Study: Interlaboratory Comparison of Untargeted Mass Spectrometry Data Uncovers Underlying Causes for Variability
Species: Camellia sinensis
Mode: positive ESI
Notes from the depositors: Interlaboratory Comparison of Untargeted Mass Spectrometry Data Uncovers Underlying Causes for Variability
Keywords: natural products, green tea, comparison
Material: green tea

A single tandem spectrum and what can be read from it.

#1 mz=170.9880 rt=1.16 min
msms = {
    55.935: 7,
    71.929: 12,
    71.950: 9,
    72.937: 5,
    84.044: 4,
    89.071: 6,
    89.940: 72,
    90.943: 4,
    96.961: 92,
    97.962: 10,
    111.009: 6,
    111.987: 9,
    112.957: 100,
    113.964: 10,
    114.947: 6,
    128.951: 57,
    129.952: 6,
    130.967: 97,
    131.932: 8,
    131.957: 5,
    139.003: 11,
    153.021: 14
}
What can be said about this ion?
Reads as inorganic or metal-containing ion. (p = 0.65)
